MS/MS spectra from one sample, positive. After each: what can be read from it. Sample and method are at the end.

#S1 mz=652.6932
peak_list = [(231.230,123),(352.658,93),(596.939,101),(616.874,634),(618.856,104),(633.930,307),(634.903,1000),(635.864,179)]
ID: Reads as inorganic or metal-containing ion. This scan alone may not settle the call. Confidence 0.77. Retention time: 4087 s.

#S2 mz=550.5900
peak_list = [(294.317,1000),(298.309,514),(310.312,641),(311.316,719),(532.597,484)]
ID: Ion formula probably C37H76NO+. Confidence 0.86. Retention time: 4088 s.
Peak formulas, by exact mass: 294.317 = C20H40N+; 298.309 = C19H40NO+; 310.312 = C20H40NO+
Ranked candidates for C37H75NO [M+H]+: 0.07 N-octadecylnonadecanamide, CCCCCCCCCCCCCCCCCCNC(=O)CCCCCCCCCCCCCCCCCC; 0.03 N-methyl-N-tetratriacontylacetamide, CCCCCCCCCCCCCCCCCCCCCCCCCCCCCCCCCCN(C)C(C)=O; 0.90 not listed

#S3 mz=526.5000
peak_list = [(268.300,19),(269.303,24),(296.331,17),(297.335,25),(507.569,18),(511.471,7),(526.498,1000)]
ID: Reads as inorganic or metal-containing ion. This scan alone may not settle the call. Confidence 0.78. Retention time: 4090 s.

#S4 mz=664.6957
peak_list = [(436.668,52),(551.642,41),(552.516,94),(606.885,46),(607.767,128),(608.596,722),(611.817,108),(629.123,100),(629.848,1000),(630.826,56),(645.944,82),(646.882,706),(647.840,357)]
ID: Ion formula probably C44H90NO2+. This scan alone may not settle the call. Much of the strong signal is not assigned to this ion. Retention time: 4094 s.

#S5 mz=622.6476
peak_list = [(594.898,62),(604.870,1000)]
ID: Ion formula probably C41H84NO2+. Much of the strong signal is not assigned to this ion. Retention time: 4094 s.

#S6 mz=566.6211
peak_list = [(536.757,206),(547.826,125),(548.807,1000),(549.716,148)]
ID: Reads as inorganic or metal-containing ion. This scan alone may not settle the call. Confidence 0.78. Retention time: 4097 s.

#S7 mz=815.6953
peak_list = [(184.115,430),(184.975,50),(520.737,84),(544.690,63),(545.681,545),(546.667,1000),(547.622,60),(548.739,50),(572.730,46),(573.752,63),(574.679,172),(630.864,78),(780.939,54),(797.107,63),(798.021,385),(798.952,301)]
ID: Ion formula C47H96N2O6P+; adduct and structure open. This scan alone may not settle the call. Retention time: 4099 s.

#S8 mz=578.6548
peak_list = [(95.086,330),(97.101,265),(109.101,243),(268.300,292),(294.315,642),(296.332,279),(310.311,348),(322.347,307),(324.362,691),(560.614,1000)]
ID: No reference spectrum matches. Formula: undetermined. Fragments with one fitting formula: 109.101 C8H13+, 97.101 C7H13+, 95.086 C7H11+. Retention time: 4104 s.

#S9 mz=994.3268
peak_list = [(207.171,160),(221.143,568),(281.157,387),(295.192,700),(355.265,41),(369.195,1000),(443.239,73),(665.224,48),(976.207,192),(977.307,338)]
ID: Reads as siloxane background ion. This scan alone may not settle the call. Confidence 0.93. Retention time: 4105 s.

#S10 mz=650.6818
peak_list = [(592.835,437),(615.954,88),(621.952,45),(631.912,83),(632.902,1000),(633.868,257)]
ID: Ion formula probably C43H88NO2+. This scan alone may not settle the call. Retention time: 4108 s.

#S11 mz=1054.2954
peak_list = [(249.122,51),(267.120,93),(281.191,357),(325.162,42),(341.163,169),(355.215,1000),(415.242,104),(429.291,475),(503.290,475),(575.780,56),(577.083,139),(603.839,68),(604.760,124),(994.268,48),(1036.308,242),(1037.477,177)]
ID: Reads as siloxane background ion. This scan alone may not settle the call. Confidence 0.93. Retention time: 4112 s.

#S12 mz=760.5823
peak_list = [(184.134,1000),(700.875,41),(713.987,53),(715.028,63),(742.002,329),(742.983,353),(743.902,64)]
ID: Tentatively the lipid PC 34:1 (C42H82NO8P, [M+H]+). Confidence 0.58. Retention time: 4115 s.
Peak formulas, by exact mass: 184.134 = C10H18NO2+

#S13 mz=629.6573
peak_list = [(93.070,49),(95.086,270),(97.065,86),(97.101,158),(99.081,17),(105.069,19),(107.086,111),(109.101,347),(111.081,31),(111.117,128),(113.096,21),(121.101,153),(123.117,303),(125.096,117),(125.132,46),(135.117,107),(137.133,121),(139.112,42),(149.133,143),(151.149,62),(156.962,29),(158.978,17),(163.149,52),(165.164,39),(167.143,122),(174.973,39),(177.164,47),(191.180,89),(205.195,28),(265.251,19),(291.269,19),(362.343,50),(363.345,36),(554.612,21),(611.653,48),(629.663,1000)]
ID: Ion formula probably C44H85O+. Confidence 0.77. Retention time: 4118 s.
Peak formulas, by exact mass: 93.070 = C7H9+; 95.086 = C7H11+; 97.065 = C6H9O+; 97.101 = C7H13+; 99.081 = C6H11O+; 105.069 = C8H9+; 107.086 = C8H11+; 109.101 = C8H13+; 111.081 = C7H11O+; 111.117 = C8H15+; 113.096 = C7H13O+; 121.101 = C9H13+; 123.117 = C9H15+; 125.096 = C8H13O+; 125.132 = C9H17+; 135.117 = C10H15+; 137.133 = C10H17+; 139.112 = C9H15O+; 149.133 = C11H17+; 151.149 = C11H19+; 163.149 = C12H19+; 165.164 = C12H21+; 167.143 = C11H19O+; 177.164 = C13H21+; 191.180 = C14H23+; 205.195 = C15H25+; 265.251 = C18H33O+; 291.269 = C20H35O+; 611.653 = C44H83+; 629.663 = C44H85O+ (precursor)

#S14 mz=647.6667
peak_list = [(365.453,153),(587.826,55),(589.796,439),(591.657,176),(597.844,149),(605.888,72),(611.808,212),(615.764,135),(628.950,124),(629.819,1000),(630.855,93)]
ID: Ion formula probably C44H87O2+. This scan alone may not settle the call. Retention time: 4121 s.

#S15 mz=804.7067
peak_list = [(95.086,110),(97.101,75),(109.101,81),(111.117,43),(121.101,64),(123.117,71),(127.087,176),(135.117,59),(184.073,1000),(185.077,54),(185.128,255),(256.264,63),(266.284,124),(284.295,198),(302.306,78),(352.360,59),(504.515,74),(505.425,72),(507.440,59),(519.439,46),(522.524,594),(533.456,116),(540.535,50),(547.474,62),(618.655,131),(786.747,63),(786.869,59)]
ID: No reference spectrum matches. Formula: undetermined. Fragments with one fitting formula: 135.117 C10H15+, 123.117 C9H15+, 121.101 C9H13+, 109.101 C8H13+, 97.101 C7H13+, 95.086 C7H11+. Retention time: 4123 s.

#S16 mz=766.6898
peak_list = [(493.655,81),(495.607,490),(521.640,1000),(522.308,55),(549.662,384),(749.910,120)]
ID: Ion formula probably C47H92NO6+. Retention time: 4125 s.

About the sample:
Source: Homo sapiens
Acquired on: LTQ Orbitrap Velos
This injection: treatment: mock infection; material: primary human airway epithelial cells; method: lipidomics LC-MS/MS positive mode, HSS T3 column, LTQ Orbitrap Velos; time: 24 h
Data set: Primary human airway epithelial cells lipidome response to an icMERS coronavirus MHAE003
